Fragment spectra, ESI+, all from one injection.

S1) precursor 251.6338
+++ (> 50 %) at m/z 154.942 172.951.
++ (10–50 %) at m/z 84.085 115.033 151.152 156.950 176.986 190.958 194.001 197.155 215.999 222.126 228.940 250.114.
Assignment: Likely inorganic or metal-containing ion. A better scan would help confirm this. Confidence 0.64. Elutes at 482 s.

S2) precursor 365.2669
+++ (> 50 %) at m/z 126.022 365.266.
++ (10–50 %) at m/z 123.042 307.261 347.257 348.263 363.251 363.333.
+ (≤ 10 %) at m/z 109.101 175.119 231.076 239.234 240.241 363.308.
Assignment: Ion formula probably C20H38NaO4+. This ion alone may not settle the call. Elutes at 482 s.

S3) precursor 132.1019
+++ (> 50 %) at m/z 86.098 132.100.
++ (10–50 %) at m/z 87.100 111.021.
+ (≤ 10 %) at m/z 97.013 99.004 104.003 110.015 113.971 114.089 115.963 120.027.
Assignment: Composition C6H14NO2+; not identified further. A better scan would help confirm this. Elutes at 484 s.

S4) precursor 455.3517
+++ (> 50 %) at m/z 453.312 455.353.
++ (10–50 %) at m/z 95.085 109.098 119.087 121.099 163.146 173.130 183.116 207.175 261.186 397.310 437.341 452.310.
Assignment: Composition C30H47O3+; not identified further. Elutes at 484 s.

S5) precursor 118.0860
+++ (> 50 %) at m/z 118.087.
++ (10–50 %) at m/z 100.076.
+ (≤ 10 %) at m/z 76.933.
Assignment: Composition C5H12NO2+; not identified further. A better scan would help confirm this. Confidence 0.97. Elutes at 484 s.
Peak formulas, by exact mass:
- 100.076 = C5H10NO+ (H2O lost)
- 118.087 = C5H12NO2+ precursor

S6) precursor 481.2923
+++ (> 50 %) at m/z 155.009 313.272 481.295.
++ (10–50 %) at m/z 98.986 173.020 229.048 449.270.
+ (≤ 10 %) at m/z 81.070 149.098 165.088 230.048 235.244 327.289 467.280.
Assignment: Ion formula probably C23H46O8P+. This ion alone may not settle the call. Confidence 0.80. Elutes at 485 s.
Peak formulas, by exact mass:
- 81.070 = C6H9+
- 155.009 = C3H8O5P+
- 173.020 = C3H10O6P+
- 229.048 = C6H14O7P+
- 327.289 = C20H39O3+
- 481.295 = C23H46O8P+ precursor

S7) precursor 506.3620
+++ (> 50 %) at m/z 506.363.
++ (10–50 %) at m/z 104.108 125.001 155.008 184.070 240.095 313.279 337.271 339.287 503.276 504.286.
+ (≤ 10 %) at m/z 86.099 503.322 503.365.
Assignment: Composition C26H53NO6P+; not identified further. A better scan would help confirm this. Elutes at 486 s.

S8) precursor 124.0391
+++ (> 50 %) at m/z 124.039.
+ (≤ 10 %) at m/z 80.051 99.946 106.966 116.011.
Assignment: Ion formula probably C6H6NO2+. Elutes at 487 s.

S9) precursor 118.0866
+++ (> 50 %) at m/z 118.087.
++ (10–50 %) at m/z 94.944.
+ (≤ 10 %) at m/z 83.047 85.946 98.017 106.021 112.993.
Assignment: Composition C5H12NO2+; not identified further. A better scan would help confirm this. Elutes at 487 s.

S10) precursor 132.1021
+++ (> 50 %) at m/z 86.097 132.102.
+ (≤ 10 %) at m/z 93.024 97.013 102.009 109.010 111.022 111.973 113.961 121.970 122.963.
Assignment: Ion C6H14NO2+, likely [M+H]+ of C6H13NO2; structure open. Likely class: Carboxylic acids and derivatives. A better scan would help confirm this. Confidence 0.91. Elutes at 488 s.
Peak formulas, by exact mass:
- 86.097 = C5H12N+ (CH2O2 lost)
- 132.102 = C6H14NO2+ precursor
Ranked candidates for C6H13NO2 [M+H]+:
- 0.18 Isoleucine, CCC(C)C(N)C(=O)O
- 0.05 Leucine, CC(C)CC(N)C(=O)O
- 0.77 other

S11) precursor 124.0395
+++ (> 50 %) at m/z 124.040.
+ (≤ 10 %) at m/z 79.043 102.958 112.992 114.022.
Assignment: Ion formula probably C6H6NO2+. Elutes at 488 s.

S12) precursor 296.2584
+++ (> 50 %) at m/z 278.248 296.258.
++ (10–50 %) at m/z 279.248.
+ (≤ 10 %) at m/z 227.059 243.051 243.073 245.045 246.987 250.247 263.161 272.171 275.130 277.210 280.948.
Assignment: Ion C18H34NO2+, likely [M+H]+ of C18H33NO2; structure open. A better scan would help confirm this. Confidence 0.75. Elutes at 489 s.
Peak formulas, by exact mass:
- 278.248 = C18H32NO+ (H2O lost)
- 296.258 = C18H34NO2+ precursor

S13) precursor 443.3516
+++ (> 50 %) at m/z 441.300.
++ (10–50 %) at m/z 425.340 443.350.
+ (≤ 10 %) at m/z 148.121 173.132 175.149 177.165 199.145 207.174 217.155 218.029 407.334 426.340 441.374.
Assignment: Composition C29H47O3+; not identified further. Elutes at 491 s.

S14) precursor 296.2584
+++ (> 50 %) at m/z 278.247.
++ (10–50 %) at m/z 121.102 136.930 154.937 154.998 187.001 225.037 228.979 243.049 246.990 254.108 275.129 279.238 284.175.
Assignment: Composition C18H34NO2+; not identified further. Some main peaks are unassigned, so the spectrum may be mixed. Elutes at 491 s.

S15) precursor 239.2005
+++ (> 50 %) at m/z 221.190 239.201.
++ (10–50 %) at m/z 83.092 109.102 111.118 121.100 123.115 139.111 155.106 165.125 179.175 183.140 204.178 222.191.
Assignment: Composition C15H27O2+; not identified further. A better scan would help confirm this. Elutes at 492 s.

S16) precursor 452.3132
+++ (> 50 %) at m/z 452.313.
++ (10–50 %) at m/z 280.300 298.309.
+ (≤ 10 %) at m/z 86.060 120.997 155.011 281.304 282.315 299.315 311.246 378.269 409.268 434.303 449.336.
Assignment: Tentatively the lipid LPE O-17:1 (C22H46NO6P, [M+H]+). Confidence 0.59. Elutes at 494 s.
Peak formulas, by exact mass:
- 86.060 = C4H8NO+
- 155.011 = C3H8O5P+
- 280.300 = C19H38N+
- 282.315 = C19H40N+
- 298.309 = C19H40NO+
- 434.303 = C22H45NO5P+ (H2O lost)
- 452.313 = C22H47NO6P+ precursor

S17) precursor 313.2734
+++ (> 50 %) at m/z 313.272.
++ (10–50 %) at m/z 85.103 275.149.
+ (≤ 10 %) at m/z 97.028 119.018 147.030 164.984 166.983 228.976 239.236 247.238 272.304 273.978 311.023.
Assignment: Ion formula probably C19H37O3+. Elutes at 494 s.

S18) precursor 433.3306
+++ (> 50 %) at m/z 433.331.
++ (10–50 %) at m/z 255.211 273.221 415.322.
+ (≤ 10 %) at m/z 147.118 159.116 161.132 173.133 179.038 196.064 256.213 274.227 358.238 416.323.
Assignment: Composition C27H45O4+; not identified further. A better scan would help confirm this. Confidence 0.92. Elutes at 497 s.
Peak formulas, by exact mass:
- 159.116 = C12H15+
- 161.132 = C12H17+
- 255.211 = C19H27+
- 273.221 = C19H29O+
- 415.322 = C27H43O3+ (H2O lost)
Ranked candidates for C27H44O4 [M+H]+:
- 0.12 CC1C2C(CC3C4CCC5CC(O)CCC5(C)C4C(O)CC32C)OC12CCC(C)(C)O2
- 0.09 CC1COC(C2(O)OC3CC4C5CCC6CC(O)CCC6(C)C5CCC4(C)C3C2C)C1
- 0.06 Barbourgenin, CC1C2C(CC3C4CCC5CC(O)CCC5(C)C4CCC32C)OC12CCC(CO)CO2
- 0.05 CC1COC2(OC3CC4C5CCC6CC(O)CCC6(C)C5CCC4(C)C3C2C)C1CO
- 0.04 CC1COC2(OC3CC4C5CCC6CC(O)CCC6(C)C5CCC4(C)C3C2C)C(O)C1
- 0.64 other

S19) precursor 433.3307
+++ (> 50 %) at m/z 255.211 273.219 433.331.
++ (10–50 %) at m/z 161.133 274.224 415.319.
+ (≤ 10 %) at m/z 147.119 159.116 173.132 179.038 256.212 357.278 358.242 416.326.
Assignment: Composition C27H45O4+; not identified further. A better scan would help confirm this. Confidence 0.92. Elutes at 497 s.
Peak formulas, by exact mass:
- 159.116 = C12H15+
- 161.133 = C12H17+
- 173.132 = C13H17+
- 255.211 = C19H27+
- 357.278 = C24H37O2+ (C3H8O2 lost)
- 415.319 = C27H43O3+ (H2O lost)
- 416.326 = C27H44O3+•
- 433.331 = C27H45O4+ precursor
Ranked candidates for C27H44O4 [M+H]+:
- 0.12 CC1C2C(CC3C4CCC5CC(O)CCC5(C)C4C(O)CC32C)OC12CCC(C)(C)O2
- 0.09 CC1COC(C2(O)OC3CC4C5CCC6CC(O)CCC6(C)C5CCC4(C)C3C2C)C1
- 0.06 Barbourgenin, CC1C2C(CC3C4CCC5CC(O)CCC5(C)C4CCC32C)OC12CCC(CO)CO2
- 0.05 CC1COC2(OC3CC4C5CCC6CC(O)CCC6(C)C5CCC4(C)C3C2C)C1CO
- 0.04 CC1COC2(OC3CC4C5CCC6CC(O)CCC6(C)C5CCC4(C)C3C2C)C(O)C1
- 0.64 other

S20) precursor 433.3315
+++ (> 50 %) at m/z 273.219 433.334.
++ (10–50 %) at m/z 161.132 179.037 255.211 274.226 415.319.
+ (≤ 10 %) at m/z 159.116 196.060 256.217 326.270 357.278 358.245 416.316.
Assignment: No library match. Formula: undetermined. By mass alone: 161.132 C12H17+, 159.116 C12H15+. Elutes at 498 s.

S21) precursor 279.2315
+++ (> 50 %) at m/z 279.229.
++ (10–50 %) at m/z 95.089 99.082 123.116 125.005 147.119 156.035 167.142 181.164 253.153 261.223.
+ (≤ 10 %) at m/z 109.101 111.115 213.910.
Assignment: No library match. Formula: undetermined. By mass alone: 123.116 C9H15+, 109.101 C8H13+. Elutes at 499 s.

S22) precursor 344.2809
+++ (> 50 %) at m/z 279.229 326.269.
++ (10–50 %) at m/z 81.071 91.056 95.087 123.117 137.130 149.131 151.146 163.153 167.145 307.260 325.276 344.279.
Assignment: Ion formula probably C19H38NO4+. A better scan would help confirm this. Some main peaks are unassigned, so the spectrum may be mixed. Elutes at 500 s.

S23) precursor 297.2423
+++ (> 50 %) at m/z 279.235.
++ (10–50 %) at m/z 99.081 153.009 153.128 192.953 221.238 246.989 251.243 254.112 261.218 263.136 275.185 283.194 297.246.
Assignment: Ion formula probably C18H33O3+. Elutes at 500 s.

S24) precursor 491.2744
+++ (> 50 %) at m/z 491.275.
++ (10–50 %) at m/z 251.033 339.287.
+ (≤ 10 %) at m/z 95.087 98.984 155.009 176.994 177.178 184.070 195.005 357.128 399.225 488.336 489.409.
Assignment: Composition C22H45NaO8P+; not identified further. A better scan would help confirm this. Elutes at 501 s.

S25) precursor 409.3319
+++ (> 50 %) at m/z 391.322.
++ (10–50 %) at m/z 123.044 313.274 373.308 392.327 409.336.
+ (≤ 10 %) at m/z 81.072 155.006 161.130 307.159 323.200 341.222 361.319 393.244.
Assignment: Ion C25H45O4+, likely [M+H]+ of C25H44O4; structure open. Confidence 0.75. Elutes at 501 s.
Peak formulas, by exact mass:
- 123.044 = C7H7O2+
- 313.274 = C19H37O3+ (C6H8O lost)
- 373.308 = C25H41O2+ (2 H2O lost)
- 391.322 = C25H43O3+ (H2O lost)

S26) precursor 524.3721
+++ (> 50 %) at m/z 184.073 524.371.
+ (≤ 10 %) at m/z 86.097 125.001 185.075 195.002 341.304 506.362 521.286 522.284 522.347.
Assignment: Composition C26H55NO7P+; not identified further. A better scan would help confirm this. Confidence 0.96. Elutes at 501 s.
Peak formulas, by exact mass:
- 184.073 = C5H15NO4P+
- 341.304 = C21H41O3+
- 524.371 = C26H55NO7P+ precursor

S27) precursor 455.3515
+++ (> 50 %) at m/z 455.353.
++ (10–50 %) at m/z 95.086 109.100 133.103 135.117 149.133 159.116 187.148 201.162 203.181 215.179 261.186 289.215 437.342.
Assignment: Composition C30H47O3+; not identified further. Elutes at 503 s.

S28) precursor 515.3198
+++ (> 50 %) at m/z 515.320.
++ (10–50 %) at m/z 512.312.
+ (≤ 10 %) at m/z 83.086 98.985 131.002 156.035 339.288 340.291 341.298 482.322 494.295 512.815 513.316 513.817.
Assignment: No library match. Formula: undetermined. Precursor loses C6H8O6 to 339.288. By mass alone: 83.086 C6H11+. Elutes at 504 s.

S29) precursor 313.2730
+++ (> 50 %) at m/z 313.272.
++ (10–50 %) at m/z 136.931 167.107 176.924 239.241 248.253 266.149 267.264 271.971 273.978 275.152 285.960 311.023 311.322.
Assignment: Ion formula probably C19H37O3+. This ion alone may not settle the call. Some main peaks are unassigned, so the spectrum may be mixed. Elutes at 504 s.

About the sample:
Organism: Mus musculus
Instrument: maXis
Preparation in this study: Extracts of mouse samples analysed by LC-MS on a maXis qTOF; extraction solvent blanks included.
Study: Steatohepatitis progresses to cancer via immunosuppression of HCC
